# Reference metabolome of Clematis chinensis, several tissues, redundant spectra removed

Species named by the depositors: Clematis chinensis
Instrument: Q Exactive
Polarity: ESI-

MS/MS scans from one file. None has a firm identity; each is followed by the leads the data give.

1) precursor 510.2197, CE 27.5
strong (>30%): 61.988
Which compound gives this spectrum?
Unassigned.

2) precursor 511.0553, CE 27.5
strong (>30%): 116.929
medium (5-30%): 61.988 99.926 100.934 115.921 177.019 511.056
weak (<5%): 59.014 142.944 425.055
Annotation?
Likely inorganic or metal-containing ion.

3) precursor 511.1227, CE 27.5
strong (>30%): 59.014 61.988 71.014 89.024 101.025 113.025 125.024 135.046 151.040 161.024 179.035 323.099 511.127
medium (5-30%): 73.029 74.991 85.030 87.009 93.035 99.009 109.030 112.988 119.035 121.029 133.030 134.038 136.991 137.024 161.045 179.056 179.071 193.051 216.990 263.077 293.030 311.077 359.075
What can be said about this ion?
Low-mass fragments fit 119.035 C4H7O4-, 113.025 C5H5O3-, 109.030 C6H5O2-, 101.025 C4H5O3-, 99.009 C4H3O3-, 93.035 C6H5O-, 89.024 C3H5O3-, 87.009 C3H3O3-, 85.030 C4H5O2-, 73.029 C3H5O2-, 71.014 C3H3O2-, 59.014 C2H3O2-.

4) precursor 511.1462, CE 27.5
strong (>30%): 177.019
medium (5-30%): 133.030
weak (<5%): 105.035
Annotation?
Ion C23H27O13-, likely [M-H]- of C23H28O13; structure open.
Fragment ions: 133.030: C8H5O2-; 177.019: C9H5O4-

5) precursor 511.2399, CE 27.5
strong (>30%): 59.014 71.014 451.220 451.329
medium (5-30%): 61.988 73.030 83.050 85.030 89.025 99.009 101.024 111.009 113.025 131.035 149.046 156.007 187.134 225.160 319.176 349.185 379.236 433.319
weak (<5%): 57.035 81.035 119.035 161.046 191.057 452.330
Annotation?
Tentative composition C22H39O13-.
Fragment ions: 59.014: C2H3O2-; 71.014: C3H3O2-; 73.030: C3H5O2-; 81.035: C5H5O-; 83.050: C5H7O-; 85.030: C4H5O2-; 89.025: C3H5O3-; 99.009: C4H3O3-; 101.024: C4H5O3-; 111.009: C5H3O3-; 113.025: C5H5O3-; 119.035: C4H7O4-; 131.035: C5H7O4-; 149.046: C5H9O5-; 156.007: C6H4O5-•; 161.046: C6H9O5-; 187.134: C10H19O3-; 191.057: C7H11O6-; 319.176: C15H27O7-; 379.236: C18H35O8-; 451.220: C20H35O11-

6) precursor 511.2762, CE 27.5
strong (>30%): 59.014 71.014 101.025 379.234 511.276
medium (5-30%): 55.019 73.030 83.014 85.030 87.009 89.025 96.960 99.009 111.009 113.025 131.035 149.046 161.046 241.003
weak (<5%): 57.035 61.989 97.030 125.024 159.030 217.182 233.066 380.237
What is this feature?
Ion C23H43O12-, likely [M-H]- of C23H44O12; structure open.
Fragment ions: 55.019: C3H3O-; 57.035: C3H5O-; 59.014: C2H3O2-; 71.014: C3H3O2-; 73.030: C3H5O2-; 83.014: C4H3O2-; 85.030: C4H5O2-; 87.009: C3H3O3-; 89.025: C3H5O3-; 99.009: C4H3O3-; 101.025: C4H5O3-; 111.009: C5H3O3-; 113.025: C5H5O3-; 125.024: C6H5O3-; 131.035: C5H7O4-; 149.046: C5H9O5-; 161.046: C6H9O5-; 379.234: C18H35O8-; 511.276: precursor
Structure candidates for C23H44O12 [M-H]-, most likely first: CCCCCCOCCCCCOC1OC(CO)C(OC2OC(CO)C(O)C(O)C2O)C(O)C1O 18%; CCCOCCCCCCCCOC1OC(CO)C(OC2OC(CO)C(O)C(O)C2O)C(O)C1O 12%; something else 70%

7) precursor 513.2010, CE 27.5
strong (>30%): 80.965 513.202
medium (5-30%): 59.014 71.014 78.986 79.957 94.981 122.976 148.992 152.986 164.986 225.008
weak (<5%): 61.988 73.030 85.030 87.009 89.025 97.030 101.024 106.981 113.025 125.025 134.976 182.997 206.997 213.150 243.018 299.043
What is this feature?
Tentatively the lipid SQDG 12:0 (C21H38O12S, [M-H]-).
Fragment ions: 59.014: C2H3O2-; 71.014: C3H3O2-; 73.030: C3H5O2-; 78.986: CH3O2S-; 80.965: HO3S-; 85.030: C4H5O2-; 87.009: C3H3O3-; 89.025: C3H5O3-; 94.981: CH3O3S-; 97.030: C5H5O2-; 101.024: C4H5O3-; 106.981: C2H3O3S-; 122.976: C2H3O4S-; 125.025: C6H5O3-; 134.976: C3H3O4S-; 148.992: C4H5O4S-; 152.986: C3H5O5S-; 164.986: C4H5O5S-; 182.997: C4H7O6S-; 206.997: C6H7O6S-; 213.150: C12H21O3-; 225.008: C6H9O7S-; 513.202: precursor

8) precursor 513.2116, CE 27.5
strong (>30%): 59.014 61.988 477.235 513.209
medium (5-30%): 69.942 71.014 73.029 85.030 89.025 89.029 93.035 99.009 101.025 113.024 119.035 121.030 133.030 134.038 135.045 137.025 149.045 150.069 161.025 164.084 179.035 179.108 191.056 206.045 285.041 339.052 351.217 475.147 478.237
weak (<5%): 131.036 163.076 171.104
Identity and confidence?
Precursor loses HCl to 477.235. Low-mass fragments fit 171.104 C9H15O3-, 113.024 C5H5O3-, 101.025 C4H5O3-, 99.009 C4H3O3-, 93.035 C6H5O-, 89.025 C3H5O3-, 85.030 C4H5O2-, 73.029 C3H5O2-, 71.014 C3H3O2-, 59.014 C2H3O2-.

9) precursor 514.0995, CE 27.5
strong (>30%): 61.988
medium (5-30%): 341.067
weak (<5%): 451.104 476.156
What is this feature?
Tentative composition C24H20NO12-.
Fragment ions: 341.067: C18H13O7-

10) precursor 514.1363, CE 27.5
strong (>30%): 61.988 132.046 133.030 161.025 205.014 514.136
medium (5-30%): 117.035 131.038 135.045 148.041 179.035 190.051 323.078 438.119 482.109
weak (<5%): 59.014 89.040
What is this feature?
Tentative composition C25H24NO11-.
Fragment ions: 59.014: C2H3O2-; 117.035: C8H5O-; 131.038: C8H5NO-•; 132.046: C8H6NO-; 133.030: C8H5O2-; 135.045: C8H7O2-; 148.041: C8H6NO2-; 161.025: C9H5O3-; 179.035: C9H7O4-; 190.051: C10H8NO3-; 323.078: C15H15O8-; 438.119: C23H20NO8-; 482.109: C24H20NO10-; 514.136: precursor

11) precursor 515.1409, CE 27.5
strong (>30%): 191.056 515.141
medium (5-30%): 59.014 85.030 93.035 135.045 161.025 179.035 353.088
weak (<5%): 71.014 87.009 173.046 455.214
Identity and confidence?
Tentatively O=C(C=Cc1ccc(OC2OC(CO)C(O)C(O)C2O)c(O)c1)OC1CC(O)(C(=O)O)CC(O)C1O or a related isomer (C22H28O14, [M-H]-).
Fragment ions: 59.014: C2H3O2-; 71.014: C3H3O2-; 85.030: C4H5O2-; 87.009: C3H3O3-; 93.035: C6H5O-; 135.045: C8H7O2-; 161.025: C9H5O3-; 173.046: C7H9O5-; 179.035: C9H7O4-; 191.056: C7H11O6-; 353.088: C16H17O9-; 515.141: precursor
Structure candidates for C22H28O14 [M-H]-, most likely first: O=C(C=Cc1ccc(OC2OC(CO)C(O)C(O)C2O)c(O)c1)OC1CC(O)(C(=O)O)CC(O)C1O 34%; 4-O-(4-O-glucopyranosylcaffeoyl)quinic acid, O=C(C=Cc1ccc(OC2OC(CO)C(O)C(O)C2O)c(O)c1)OC1C(O)CC(O)(C(=O)O)CC1O 4%; something else 62%

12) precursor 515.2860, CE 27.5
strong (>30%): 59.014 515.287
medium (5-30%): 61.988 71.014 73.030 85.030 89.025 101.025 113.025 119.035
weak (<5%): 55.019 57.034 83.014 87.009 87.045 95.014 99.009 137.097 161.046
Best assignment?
Tentative composition C26H43O10-.
Fragment ions: 55.019: C3H3O-; 57.034: C3H5O-; 59.014: C2H3O2-; 71.014: C3H3O2-; 73.030: C3H5O2-; 83.014: C4H3O2-; 85.030: C4H5O2-; 87.009: C3H3O3-; 87.045: C4H7O2-; 89.025: C3H5O3-; 95.014: C5H3O2-; 101.025: C4H5O3-; 113.025: C5H5O3-; 119.035: C4H7O4-; 137.097: C9H13O-; 161.046: C6H9O5-; 515.287: precursor

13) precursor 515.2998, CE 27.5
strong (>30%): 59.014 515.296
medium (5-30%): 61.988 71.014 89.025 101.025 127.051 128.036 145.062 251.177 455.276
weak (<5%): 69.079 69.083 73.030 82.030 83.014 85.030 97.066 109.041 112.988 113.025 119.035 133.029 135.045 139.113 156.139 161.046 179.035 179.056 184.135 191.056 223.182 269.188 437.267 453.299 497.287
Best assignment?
Low-mass fragments fit 145.062 C5H9N2O3-, 128.036 C5H6NO3-, 127.051 C5H7N2O2-, 113.025 C5H5O3-, 109.041 C5H5N2O-, 101.025 C4H5O3-, 97.066 C6H9O-, 89.025 C3H5O3-, 85.030 C4H5O2-, 83.014 C4H3O2-, 82.030 C4H4NO-, 73.030 C3H5O2-, 71.014 C3H3O2-, 59.014 C2H3O2-.

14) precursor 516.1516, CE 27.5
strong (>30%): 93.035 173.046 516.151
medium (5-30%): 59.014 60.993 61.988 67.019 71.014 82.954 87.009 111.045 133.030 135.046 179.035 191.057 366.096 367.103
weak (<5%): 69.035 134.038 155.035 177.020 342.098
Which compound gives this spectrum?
Ranked ion formulas (unconfirmed): C25H26NO11-, score 0.83. If right, neutral C25H27NO11, [M-H]-. Assuming C25H26NO11-: fragments: 367.103 C17H19O9-, 342.098 C18H16NO6-, 191.057 C7H11O6-, 179.035 C9H7O4-, 177.020 C9H5O4-, 173.046 C7H9O5-, 135.046 C8H7O2-, 133.030 C8H5O2-, 111.045 C6H7O2-, 93.035 C6H5O-, 87.009 C3H3O3-, 71.014 C3H3O2-, 69.035 C4H5O-, 67.019 C4H3O-, 60.993 CHO3-, 59.014 C2H3O2-.

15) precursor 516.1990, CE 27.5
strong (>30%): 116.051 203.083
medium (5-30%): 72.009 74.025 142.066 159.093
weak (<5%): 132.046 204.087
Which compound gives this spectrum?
Tentative composition C25H30N3O9-. Likely class: Carboxylic acids and derivatives.
Fragment ions: 72.009: C2H2NO2-; 74.025: C2H4NO2-; 116.051: C8H6N-; 142.066: C10H8N-; 159.093: C10H11N2-; 203.083: C11H11N2O2-
